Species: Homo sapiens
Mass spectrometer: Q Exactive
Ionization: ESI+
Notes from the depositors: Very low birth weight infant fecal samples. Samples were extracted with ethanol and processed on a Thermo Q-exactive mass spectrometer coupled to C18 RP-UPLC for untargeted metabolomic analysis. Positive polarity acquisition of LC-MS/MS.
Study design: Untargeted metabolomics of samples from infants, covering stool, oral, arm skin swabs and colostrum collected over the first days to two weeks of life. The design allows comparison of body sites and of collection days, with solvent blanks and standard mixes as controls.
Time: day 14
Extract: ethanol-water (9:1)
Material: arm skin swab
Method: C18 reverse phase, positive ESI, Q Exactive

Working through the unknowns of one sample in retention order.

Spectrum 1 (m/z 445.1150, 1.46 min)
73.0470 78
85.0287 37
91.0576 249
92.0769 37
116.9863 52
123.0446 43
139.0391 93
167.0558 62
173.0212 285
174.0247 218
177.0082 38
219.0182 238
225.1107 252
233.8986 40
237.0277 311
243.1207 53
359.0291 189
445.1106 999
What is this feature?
Fragments with one fitting formula: 123.0446 C7H7O2+, 85.0287 C4H5O2+. Formula: undetermined. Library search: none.

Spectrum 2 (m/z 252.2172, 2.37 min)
70.0655 402
71.0495 236 C4H7O+
81.0701 338 C6H9+
93.0700 289 C7H9+
95.0493 237 C6H7O+
95.0856 268 C7H11+
99.0441 447 C5H7O2+
105.0700 222 C8H9+
107.0856 330 C8H11+
109.0649 355 C7H9O+
109.1013 306 C8H13+
112.0870 217
119.0855 305 C9H11+
123.0806 256 C8H11O+
125.0598 297
133.1013 318 C10H13+
135.0804 268
147.0442 434
175.1119 290
191.0703 999
233.1537 243
235.1331 329
What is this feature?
Ion formula probably C12H30NO4+. The call may need more than this one scan. (p = 0.61)

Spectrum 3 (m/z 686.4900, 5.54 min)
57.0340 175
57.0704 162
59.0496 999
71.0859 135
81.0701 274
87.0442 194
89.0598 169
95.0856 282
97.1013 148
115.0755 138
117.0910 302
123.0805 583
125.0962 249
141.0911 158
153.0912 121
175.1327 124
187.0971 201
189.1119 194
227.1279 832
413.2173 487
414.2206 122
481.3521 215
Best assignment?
Fragments with one fitting formula: 97.1013 C7H13+, 95.0856 C7H11+, 89.0598 C4H9O2+, 87.0442 C4H7O2+, 81.0701 C6H9+, 71.0859 C5H11+, 59.0496 C3H7O+, 57.0704 C4H9+, 57.0340 C3H5O+. Formula: undetermined. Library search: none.

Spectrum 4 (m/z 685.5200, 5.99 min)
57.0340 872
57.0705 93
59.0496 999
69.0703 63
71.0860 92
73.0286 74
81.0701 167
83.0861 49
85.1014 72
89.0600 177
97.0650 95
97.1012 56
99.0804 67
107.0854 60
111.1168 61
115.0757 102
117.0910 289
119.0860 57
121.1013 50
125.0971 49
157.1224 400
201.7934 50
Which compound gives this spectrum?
Fragments with one fitting formula: 119.0860 C9H11+, 115.0757 C6H11O2+, 111.1168 C8H15+, 107.0854 C8H11+, 97.1012 C7H13+, 97.0650 C6H9O+, 89.0600 C4H9O2+, 85.1014 C6H13+, 81.0701 C6H9+, 73.0286 C3H5O2+, 71.0860 C5H11+, 69.0703 C5H9+, 59.0496 C3H7O+, 57.0705 C4H9+, 57.0340 C3H5O+. Formula candidates: C46H69O4+ (97% of fragment height). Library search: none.

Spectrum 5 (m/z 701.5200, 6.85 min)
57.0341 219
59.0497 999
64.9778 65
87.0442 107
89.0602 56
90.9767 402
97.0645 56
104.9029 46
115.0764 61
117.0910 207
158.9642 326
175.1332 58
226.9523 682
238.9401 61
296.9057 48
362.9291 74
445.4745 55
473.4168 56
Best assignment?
Fragments with one fitting formula: 115.0764 C6H11O2+, 89.0602 C4H9O2+, 87.0442 C4H7O2+, 59.0497 C3H7O+, 57.0341 C3H5O+. Formula: undetermined. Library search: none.
